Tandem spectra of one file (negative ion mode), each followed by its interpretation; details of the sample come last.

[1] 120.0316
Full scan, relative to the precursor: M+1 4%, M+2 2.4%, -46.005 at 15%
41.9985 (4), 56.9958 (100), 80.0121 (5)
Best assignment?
Ion formula C4H2N5-; adduct and structure open. This scan alone may not settle the call. Much of the strong signal is not assigned to this ion. RT 7.9 min. CE 30.

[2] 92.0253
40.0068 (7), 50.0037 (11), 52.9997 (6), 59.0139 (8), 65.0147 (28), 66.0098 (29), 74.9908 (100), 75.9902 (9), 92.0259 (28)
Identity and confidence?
Ion formula probably C4H2N3-. This spectrum alone may not be enough to confirm it. The spectrum may be mixed. RT 7.9 min. CE 30.

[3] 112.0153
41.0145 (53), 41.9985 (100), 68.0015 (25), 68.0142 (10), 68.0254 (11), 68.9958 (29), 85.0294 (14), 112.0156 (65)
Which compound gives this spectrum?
Ion C3H2N3O2-, likely [M-H]- of C3H3N3O2; structure open. (p = 0.88) The spectrum may be mixed. RT 8.0 min. CE 30.
Structure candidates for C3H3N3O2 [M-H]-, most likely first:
  2-amino-1H-imidazole-4,5-dione, NC1=NC(=O)C(=O)N1: 0.19
  1H-1,3,5-triazine-2,4-dione, O=c1nc[nH]c(=O)[nH]1: 0.10
  2H-1,2,4-triazine-3,5-dione, O=c1cn[nH]c(=O)[nH]1: 0.06
  none of these: 0.65
Assigned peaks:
  112.0156 = C3H2N3O2- (precursor)
  68.0015 = C2N2O-•
  41.9985 = CNO-

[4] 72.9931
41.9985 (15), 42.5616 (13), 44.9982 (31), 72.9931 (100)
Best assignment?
Ion formula C2HO3-; adduct and structure open. (p = 0.99) The spectrum may be mixed. RT 8.0 min. CE 30.
Structure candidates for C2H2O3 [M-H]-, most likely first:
  glyoxylate, O=CC(=O)O: 0.15
  none of these: 0.85
Assigned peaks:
  72.9931 = C2HO3- (precursor)
  44.9982 = CHO2-

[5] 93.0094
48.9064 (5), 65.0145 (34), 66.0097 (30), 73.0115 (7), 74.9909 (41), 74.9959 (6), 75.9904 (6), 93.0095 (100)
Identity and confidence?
Ion C4HN2O-, likely [M-H]- of C4H2N2O; structure open. The spectrum may be mixed. RT 8.0 min. CE 30.

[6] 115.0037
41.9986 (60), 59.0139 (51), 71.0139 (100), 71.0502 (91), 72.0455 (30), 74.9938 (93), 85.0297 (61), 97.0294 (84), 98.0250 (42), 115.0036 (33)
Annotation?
Ion formula C4H3O4-; adduct and structure open. The spectrum may be mixed. RT 8.1 min. CE 30.

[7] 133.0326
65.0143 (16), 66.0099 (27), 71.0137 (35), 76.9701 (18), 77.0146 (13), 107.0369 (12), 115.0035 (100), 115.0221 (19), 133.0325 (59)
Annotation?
By mass alone: 71.0137 C3H3O2-. The spectrum may be mixed. RT 8.1 min. CE 30.

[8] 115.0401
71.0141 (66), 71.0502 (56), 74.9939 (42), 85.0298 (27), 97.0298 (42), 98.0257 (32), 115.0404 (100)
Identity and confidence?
Ion C5H7O3-, likely [M-H]- of C5H8O3; structure open. (p = 0.90) The spectrum may be mixed. RT 8.1 min. CE 30.
Assigned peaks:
  115.0404 = C5H7O3- (precursor)
  97.0298 = C5H5O2-
  85.0298 = C4H5O2-
  71.0502 = C4H7O-
  71.0141 = C3H3O2-

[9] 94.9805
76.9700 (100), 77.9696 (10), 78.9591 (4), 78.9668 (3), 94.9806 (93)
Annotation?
Reads as inorganic or metal-containing ion. (p = 0.80). RT 8.2 min. CE 30.

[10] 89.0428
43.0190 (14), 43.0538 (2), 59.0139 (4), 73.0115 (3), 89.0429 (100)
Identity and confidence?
Ion formula probably C4H9S-. The spectrum may be mixed. RT 8.2 min. CE 30.

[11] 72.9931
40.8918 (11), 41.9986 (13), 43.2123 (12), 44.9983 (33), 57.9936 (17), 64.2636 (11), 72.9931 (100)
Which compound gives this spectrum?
Ion C2HO3-, likely [M-H]- of C2H2O3; structure open. The spectrum may be mixed. RT 8.3 min. CE 30.

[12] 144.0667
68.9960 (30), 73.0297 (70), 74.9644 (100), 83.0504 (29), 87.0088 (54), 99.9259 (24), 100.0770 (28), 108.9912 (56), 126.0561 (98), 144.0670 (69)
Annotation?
Ion formula C6H10NO3-; adduct and structure open. (p = 1.00) The spectrum may be mixed. RT 8.3 min. CE 30.
Assigned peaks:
  144.0670 = C6H10NO3- (precursor)
  126.0561 = C6H8NO2-
  100.0770 = C5H10NO-
  87.0088 = C3H3O3-
  83.0504 = C5H7O-
  73.0297 = C3H5O2-

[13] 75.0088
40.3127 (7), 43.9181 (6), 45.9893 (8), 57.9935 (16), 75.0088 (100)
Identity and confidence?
Ion formula probably C2H3O3-. The spectrum may be mixed. RT 8.3 min. CE 30.

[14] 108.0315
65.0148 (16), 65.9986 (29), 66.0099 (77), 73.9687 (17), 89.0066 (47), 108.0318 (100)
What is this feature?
Ion C3H2N5-, likely [M-H]- of C3H3N5; structure open. RT 8.3 min. CE 30.

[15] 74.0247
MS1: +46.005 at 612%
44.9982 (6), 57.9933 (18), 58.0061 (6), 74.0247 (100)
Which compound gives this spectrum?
Ion C2H4NO2-, likely [M-H]- of C2H5NO2; structure open. Class: Carboxylic acids and derivatives. (p = 0.98). RT 8.3 min. CE 30.
Structure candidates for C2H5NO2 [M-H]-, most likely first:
  Acetohydroxamic acid, CC(=O)NO: 0.42
  Glycine, NCC(=O)O: 0.05
  none of these: 0.53
Assigned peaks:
  74.0247 = C2H4NO2- (precursor)
  57.9933 = CNO2-
  44.9982 = CHO2-

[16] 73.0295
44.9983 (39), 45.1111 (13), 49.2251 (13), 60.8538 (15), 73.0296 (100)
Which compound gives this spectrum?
Ion formula C3H5O2-; adduct and structure open. This scan alone may not settle the call. The spectrum may be mixed. RT 8.3 min. CE 30.

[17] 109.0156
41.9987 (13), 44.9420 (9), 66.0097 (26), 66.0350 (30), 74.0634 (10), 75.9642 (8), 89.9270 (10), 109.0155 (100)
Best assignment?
Ion formula C3HN4O-; adduct and structure open. This scan alone may not settle the call. RT 8.4 min. CE 30.

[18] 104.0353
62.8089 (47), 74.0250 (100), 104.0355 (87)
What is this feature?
Ion C3H6NO3-, likely [M-H]- of C3H7NO3; structure open. This scan alone may not settle the call. (p = 0.91) The spectrum may be mixed. RT 8.4 min. CE 30.
Structure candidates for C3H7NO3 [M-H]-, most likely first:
  2-nitro-1-propanol, CC(CO)[N+](=O)[O-]: 0.26
  SERINE, NC(CO)C(=O)O: 0.09
  3-Nitropropanol, O=[N+]([O-])CCCO: 0.03
  N,N-bis(hydroxymethyl)formamide, O=CN(CO)CO: 0.03
  none of these: 0.59
Assigned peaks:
  104.0355 = C3H6NO3- (precursor)
  74.0250 = C2H4NO2-

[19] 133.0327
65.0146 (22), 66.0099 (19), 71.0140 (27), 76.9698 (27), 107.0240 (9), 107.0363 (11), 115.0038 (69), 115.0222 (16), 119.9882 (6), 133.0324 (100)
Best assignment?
Neutral losses: C4H8 to 76.9698. By mass alone: 71.0140 C3H3O2-. The spectrum may be mixed. RT 8.4 min. CE 30.

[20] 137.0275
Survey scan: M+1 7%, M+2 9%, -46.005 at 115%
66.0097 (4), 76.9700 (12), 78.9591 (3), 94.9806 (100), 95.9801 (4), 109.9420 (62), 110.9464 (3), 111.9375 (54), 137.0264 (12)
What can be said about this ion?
Reads as inorganic or metal-containing ion. (p = 0.80). RT 8.4 min. CE 30.

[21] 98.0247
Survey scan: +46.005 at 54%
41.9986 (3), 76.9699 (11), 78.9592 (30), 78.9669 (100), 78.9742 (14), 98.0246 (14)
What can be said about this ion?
Ion formula probably C4H4NO2-. RT 8.4 min. CE 30.

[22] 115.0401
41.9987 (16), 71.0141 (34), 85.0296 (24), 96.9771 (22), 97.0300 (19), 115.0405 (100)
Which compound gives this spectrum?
Ion C5H7O3-, likely [M-H]- of C5H8O3; structure open. (p = 0.89) The spectrum may be mixed. RT 8.5 min. CE 30.
Assigned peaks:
  115.0405 = C5H7O3- (precursor)
  97.0300 = C5H5O2-
  85.0296 = C4H5O2-
  71.0141 = C3H3O2-

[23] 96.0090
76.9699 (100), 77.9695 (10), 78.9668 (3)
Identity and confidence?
Ion formula probably C4H2NO2-. Much of the strong signal is not assigned to this ion. The spectrum may be mixed. RT 8.5 min. CE 30.

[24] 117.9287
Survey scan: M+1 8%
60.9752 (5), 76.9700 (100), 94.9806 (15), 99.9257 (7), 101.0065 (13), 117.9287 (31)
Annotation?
Reads as inorganic or metal-containing ion. (p = 0.80). RT 8.5 min. CE 30.

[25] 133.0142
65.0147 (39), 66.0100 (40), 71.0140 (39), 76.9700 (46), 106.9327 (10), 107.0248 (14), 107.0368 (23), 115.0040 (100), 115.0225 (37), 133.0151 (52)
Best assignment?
Ion formula C4H5O5-; adduct and structure open. The spectrum may be mixed. RT 8.5 min. CE 30.

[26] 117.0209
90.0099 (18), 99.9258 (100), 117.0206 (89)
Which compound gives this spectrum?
Reads as inorganic or metal-containing ion. (p = 0.80) The spectrum may be mixed. RT 8.5 min. CE 30.

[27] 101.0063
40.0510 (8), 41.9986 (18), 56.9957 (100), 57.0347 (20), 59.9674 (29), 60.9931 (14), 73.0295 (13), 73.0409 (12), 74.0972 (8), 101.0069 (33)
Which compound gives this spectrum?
No annotation. The spectrum may be mixed. RT 8.5 min. CE 30.

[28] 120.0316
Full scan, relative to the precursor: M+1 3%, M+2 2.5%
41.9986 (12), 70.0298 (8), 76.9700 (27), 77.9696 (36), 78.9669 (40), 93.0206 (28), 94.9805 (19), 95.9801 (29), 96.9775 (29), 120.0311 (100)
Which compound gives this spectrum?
Ion C4H2N5-, likely [M-H]- of C4H3N5; structure open. RT 8.6 min. CE 30.

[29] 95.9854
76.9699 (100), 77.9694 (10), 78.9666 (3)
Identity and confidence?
Reads as inorganic or metal-containing ion. (p = 0.80) The spectrum may be mixed. RT 8.7 min. CE 30.

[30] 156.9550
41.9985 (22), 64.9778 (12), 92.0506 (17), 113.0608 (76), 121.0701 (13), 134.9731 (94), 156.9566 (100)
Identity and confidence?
No confident match or formula. The spectrum may be mixed. RT 8.8 min. CE 30.

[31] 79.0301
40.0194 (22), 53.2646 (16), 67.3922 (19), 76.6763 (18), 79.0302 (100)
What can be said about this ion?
Ion formula probably C4H3N2-. This ion alone may not settle the call. The spectrum may be mixed. RT 8.8 min. CE 30.

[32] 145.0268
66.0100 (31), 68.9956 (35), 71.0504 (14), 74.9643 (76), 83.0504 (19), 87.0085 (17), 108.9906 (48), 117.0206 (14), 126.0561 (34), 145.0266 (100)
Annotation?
By mass alone: 87.0085 C3H3O3-. The spectrum may be mixed. RT 8.8 min. CE 30.

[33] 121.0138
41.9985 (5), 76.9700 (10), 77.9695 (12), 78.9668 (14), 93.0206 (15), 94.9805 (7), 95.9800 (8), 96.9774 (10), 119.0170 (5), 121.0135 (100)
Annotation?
Neutral losses: C3H6 to 78.9668. The spectrum may be mixed. RT 8.8 min. CE 30.

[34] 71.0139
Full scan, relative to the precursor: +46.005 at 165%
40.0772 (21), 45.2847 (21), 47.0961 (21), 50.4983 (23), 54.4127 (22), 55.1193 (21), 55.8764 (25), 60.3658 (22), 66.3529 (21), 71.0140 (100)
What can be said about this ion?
Ion formula probably C3H3O2-. Possibly formed in the source. Much of the strong signal is not assigned to this ion. RT 8.9 min. CE 30.

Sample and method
Instrument: Thermo Orbitrap Exploris 120
Study design: Untargeted metabolomics of wild-type and CRISPR TIGAR-knockout HT-29 Cl.16E goblet-like colon cells grown in bicarbonate-free DMEM with dialyzed serum. The design compares knockout with wild type, three biological replicates each, to see effects on the pentose phosphate pathway.
Run type: pooled QC
Sample metadata: chromatography: HILIC; ACQUITY UPLC BEH Amide (150 x 2.1 mm, 1.7 μm); material: Tumor cells
Dataset: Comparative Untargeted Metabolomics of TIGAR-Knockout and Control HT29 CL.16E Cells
